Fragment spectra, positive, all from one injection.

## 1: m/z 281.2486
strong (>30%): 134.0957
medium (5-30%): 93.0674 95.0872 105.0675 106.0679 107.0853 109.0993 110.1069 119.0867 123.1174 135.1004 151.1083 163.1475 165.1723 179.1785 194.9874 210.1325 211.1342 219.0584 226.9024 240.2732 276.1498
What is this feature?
Tentative composition C18H33O2+. Much of the strong signal is not assigned to this ion. It comes off at 685 s.

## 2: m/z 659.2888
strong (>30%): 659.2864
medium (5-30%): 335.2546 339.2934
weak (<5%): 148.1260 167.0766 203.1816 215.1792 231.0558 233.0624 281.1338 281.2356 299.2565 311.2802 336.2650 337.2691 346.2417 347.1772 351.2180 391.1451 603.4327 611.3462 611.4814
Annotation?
Tentative composition C37H40N4NaO6+. This scan alone may not settle the call. It comes off at 685 s.

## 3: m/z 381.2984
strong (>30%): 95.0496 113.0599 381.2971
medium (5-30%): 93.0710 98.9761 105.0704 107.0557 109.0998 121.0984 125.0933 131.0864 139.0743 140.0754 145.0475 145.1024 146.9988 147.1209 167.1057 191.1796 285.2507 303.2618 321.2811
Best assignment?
Tentative composition C21H42NaO4+. It comes off at 689 s.
Peak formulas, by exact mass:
95.0496 = C6H7O+
105.0704 = C8H9+
113.0599 = C6H9O2+
125.0933 = C6H14NaO+
131.0864 = C10H11+
145.0475 = C4H10NaO4+
191.1796 = C14H23+
381.2971 = C21H42NaO4+ precursor

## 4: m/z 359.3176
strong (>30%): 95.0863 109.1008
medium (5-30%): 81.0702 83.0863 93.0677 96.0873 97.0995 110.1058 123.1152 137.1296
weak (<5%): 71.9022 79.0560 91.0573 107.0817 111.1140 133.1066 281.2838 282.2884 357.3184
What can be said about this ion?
Tentative composition C21H43O4+. Another ion of the same compound would help confirm this. It comes off at 691 s.
Peak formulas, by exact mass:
81.0702 = C6H9+
83.0863 = C6H11+
95.0863 = C7H11+
109.1008 = C8H13+

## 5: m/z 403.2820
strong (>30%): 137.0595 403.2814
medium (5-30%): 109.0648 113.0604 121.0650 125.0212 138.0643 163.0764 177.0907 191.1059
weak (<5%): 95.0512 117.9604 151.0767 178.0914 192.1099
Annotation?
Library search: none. No formula scored well. By mass alone: 121.0650 C8H9O+, 113.0604 C6H9O2+. It comes off at 692 s.

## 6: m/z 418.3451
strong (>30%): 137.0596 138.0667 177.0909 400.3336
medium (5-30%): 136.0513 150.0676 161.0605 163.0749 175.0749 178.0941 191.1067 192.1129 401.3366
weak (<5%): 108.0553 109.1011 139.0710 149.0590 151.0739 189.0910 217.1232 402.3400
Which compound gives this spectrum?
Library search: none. Ranked ion formulas (unconfirmed): C25H44N3O2+ 0.74. Top candidate: [M+H]+ of C25H43N3O2. Assuming C25H44N3O2+: peaks explained: 400.3336 C25H42N3O+, 217.1232 C14H17O2+, 192.1129 C10H14N3O+, 191.1067 C12H15O2+, 189.0910 C12H13O2+, 177.0909 C11H13O2+, 175.0749 C11H11O2+, 163.0749 C10H11O2+, 161.0605 C10H9O2+, 149.0590 C9H9O2+, 138.0667 C6H8N3O+, 137.0596 C8H9O2+, 136.0513 C6H6N3O+, 109.1011 C8H13+. Neutral losses: H2O to 400.3336. It comes off at 696 s.

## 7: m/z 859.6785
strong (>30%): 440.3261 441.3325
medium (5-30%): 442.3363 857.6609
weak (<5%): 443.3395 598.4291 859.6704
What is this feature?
Tentative composition C54H92NaO6+. Likely class: Steroids and steroid derivatives. It comes off at 697 s.
Peak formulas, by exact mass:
440.3261 = C27H45NaO3+•
441.3325 = C27H46NaO3+
859.6704 = C54H92NaO6+ precursor

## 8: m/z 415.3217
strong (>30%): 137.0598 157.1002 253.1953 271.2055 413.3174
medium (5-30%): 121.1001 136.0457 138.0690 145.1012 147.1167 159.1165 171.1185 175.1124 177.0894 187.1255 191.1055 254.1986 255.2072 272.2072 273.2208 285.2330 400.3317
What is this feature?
Likely diosgenin, CC1CCC2(OC1)OC1CC3C4CC=C5CC(O)CCC5(C)C4CCC3(C)C1C2C or a close isomer (C27H42O3, [M+H]+). Likely class: Prenol lipids. It comes off at 698 s.
Peak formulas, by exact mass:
137.0598 = C8H9O2+
145.1012 = C11H13+
147.1167 = C11H15+
159.1165 = C12H15+
175.1124 = C12H15O+
253.1953 = C19H25+
271.2055 = C19H27O+
273.2208 = C19H29O+
Chance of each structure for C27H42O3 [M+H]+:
diosgenin, CC1CCC2(OC1)OC1CC3C4CC=C5CC(O)CCC5(C)C4CCC3(C)C1C2C, p=24%
Pseudodiosgenin, CC1=C(CCC(C)CO)OC2CC3C4CC=C5CC(O)CCC5(C)C4CCC3(C)C12, p=15%
CC1CCC2(OC1)OC1CC3C4CC(O)C5CC=CCC5(C)C4CCC3(C)C1C2C, p=8%
CC1CCC2(OC1)OC1CC3C4CC=C5CC(O)CCC5(C)C4CCC3C1(C)C2C, p=5%
something else, p=48%

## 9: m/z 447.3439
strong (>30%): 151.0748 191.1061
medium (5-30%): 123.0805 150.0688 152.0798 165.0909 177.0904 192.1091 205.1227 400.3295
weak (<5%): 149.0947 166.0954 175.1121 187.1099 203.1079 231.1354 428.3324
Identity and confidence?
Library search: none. Ranked ion formulas (unconfirmed): C23H47N2O6+ 0.74. Top candidate: [M+H]+ of C23H46N2O6. Assuming C23H47N2O6+: assigned ions: 205.1227 C13H17O2+, 203.1079 C13H15O2+, 191.1061 C12H15O2+, 177.0904 C11H13O2+, 175.1121 C12H15O+, 165.0909 C10H13O2+, 151.0748 C9H11O2+, 123.0805 C8H11O+. It comes off at 700 s.

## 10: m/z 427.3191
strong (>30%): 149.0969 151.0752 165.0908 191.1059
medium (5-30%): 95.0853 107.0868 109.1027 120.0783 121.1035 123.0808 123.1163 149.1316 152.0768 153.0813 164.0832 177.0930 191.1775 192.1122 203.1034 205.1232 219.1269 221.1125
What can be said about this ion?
Tentative composition C28H43O3+. This scan alone may not settle the call. It comes off at 702 s.
Peak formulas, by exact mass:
95.0853 = C7H11+
123.0808 = C8H11O+
123.1163 = C9H15+
149.0969 = C10H13O+
151.0752 = C9H11O2+
165.0908 = C10H13O2+
191.1059 = C12H15O2+
205.1232 = C13H17O2+
Chance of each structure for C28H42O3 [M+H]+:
13'-Hydroxy-gamma-tocotrienol, CC(=CCCC(C)=CCCC(C)=CCCC1(C)CCc2cc(O)c(C)c(C)c2O1)CO, p=12%
something else, p=88%

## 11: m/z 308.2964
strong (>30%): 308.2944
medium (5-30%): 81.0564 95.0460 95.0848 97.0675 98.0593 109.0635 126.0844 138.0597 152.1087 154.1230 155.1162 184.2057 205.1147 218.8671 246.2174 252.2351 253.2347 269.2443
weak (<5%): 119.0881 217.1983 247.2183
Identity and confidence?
The ion is C20H38NO+. This scan alone may not settle the call. It comes off at 703 s.

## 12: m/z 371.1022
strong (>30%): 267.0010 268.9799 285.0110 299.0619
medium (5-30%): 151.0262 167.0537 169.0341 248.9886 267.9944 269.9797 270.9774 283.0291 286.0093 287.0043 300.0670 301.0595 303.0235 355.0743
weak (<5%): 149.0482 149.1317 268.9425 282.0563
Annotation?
Reads as siloxane background ion. It comes off at 705 s.

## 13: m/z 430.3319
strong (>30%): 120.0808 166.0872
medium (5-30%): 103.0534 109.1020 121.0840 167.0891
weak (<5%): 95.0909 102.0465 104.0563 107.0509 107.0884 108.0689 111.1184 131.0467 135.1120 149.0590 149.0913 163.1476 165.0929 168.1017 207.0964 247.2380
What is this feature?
The ion is C27H44NO3+. This scan alone may not settle the call. It comes off at 706 s.
Peak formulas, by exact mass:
103.0534 = C8H7+
109.1020 = C8H13+
120.0808 = C8H10N+
163.1476 = C12H19+
166.0872 = C9H12NO2+

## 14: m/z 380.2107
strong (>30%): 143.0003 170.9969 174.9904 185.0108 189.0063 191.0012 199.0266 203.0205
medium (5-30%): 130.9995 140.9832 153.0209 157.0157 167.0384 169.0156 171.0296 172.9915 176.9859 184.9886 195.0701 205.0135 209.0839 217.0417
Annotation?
Reads as metal adduct ion. It comes off at 713 s.

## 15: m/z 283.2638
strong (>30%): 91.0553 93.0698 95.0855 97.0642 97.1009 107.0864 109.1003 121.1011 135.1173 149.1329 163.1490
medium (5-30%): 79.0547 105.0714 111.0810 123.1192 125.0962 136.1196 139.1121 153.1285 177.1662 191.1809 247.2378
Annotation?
Ion C18H35O2+, likely [M+H]+ of C18H34O2; structure open. Likely class: Fatty Acyls. It comes off at 714 s.
Peak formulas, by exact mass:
79.0547 = C6H7+
91.0553 = C7H7+
93.0698 = C7H9+
95.0855 = C7H11+
97.0642 = C6H9O+
97.1009 = C7H13+
107.0864 = C8H11+
109.1003 = C8H13+
111.0810 = C7H11O+
121.1011 = C9H13+
125.0962 = C8H13O+
135.1173 = C10H15+
139.1121 = C9H15O+
149.1329 = C11H17+
153.1285 = C10H17O+

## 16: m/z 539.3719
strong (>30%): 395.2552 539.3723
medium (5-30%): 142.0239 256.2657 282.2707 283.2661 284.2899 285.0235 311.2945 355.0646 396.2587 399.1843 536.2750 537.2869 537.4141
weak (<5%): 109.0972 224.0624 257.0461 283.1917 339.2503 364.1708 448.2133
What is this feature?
Ion C32H52NaO5+, likely [M+Na]+ of C32H52O5; structure open. This scan alone may not settle the call. It comes off at 717 s.
Peak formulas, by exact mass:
311.2945 = C20H39O2+
339.2503 = C18H36NaO4+
395.2552 = C24H36NaO3+
539.3723 = C32H52NaO5+ precursor
Chance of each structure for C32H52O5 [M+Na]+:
CCCCCCCC(=O)OC1CCC2(C)C(CCC3C2CC(=O)C2(C)C(C(C)CCC(=O)O)CCC32)C1 (in silico), p=11%
something else, p=89%

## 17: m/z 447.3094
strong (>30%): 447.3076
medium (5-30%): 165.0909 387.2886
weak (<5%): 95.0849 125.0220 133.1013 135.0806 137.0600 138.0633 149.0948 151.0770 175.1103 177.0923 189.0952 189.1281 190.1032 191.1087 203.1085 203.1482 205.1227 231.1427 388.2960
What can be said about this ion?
Tentative composition C25H44NaO5+. It comes off at 718 s.
Peak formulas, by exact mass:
95.0849 = C7H11+
125.0220 = C4H6NaO3+
133.1013 = C10H13+
135.0806 = C9H11O+
137.0600 = C8H9O2+
165.0909 = C10H13O2+
175.1103 = C10H16NaO+
189.1281 = C13H17O+
205.1227 = C13H17O2+
447.3076 = C25H44NaO5+ precursor

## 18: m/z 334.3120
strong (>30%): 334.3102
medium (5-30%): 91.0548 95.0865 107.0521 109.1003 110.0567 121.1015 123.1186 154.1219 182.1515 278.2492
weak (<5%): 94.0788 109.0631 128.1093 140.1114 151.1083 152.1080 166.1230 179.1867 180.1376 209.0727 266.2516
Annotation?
Tentative composition C22H40NO+. It comes off at 721 s.

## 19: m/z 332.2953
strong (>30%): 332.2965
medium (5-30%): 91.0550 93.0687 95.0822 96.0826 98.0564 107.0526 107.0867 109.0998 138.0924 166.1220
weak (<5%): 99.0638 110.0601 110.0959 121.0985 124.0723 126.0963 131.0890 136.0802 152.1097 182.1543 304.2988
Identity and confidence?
Tentative composition C22H38NO+. It comes off at 728 s.

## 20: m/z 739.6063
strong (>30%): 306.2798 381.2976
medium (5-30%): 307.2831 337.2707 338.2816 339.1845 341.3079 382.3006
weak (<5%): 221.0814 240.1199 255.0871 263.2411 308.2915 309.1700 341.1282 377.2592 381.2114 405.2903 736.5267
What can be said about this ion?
Tentative composition C42H84NaO8+. It comes off at 730 s.
Peak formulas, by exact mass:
337.2707 = C19H38NaO3+
381.2976 = C21H42NaO4+

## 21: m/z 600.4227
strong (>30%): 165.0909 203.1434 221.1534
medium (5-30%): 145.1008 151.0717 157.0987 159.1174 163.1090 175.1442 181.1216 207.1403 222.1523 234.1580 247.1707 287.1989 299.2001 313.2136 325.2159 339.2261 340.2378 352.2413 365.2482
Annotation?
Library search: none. No formula scored well. By mass alone: 159.1174 C12H15+, 145.1008 C11H13+. It comes off at 731 s.

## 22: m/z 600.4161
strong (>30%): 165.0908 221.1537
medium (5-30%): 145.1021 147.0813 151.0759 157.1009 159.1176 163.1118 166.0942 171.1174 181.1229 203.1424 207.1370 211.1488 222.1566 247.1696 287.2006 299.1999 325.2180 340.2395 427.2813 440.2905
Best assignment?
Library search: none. No formula scored well. By mass alone: 171.1174 C13H15+, 159.1176 C12H15+, 157.1009 C12H13+, 145.1021 C11H13+. It comes off at 733 s.

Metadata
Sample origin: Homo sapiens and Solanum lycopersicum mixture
Instrument: maXis
Preparation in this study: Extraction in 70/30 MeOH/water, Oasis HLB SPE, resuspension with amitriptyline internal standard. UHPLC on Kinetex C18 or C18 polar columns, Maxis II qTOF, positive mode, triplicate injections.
Run details: extract: 70/30 methanol/water, SPE Oasis HLB; material: mixture of human serum (NIST SRM 1950), human fecal extracts and tomato seedling extract; serum percent: 0
Project: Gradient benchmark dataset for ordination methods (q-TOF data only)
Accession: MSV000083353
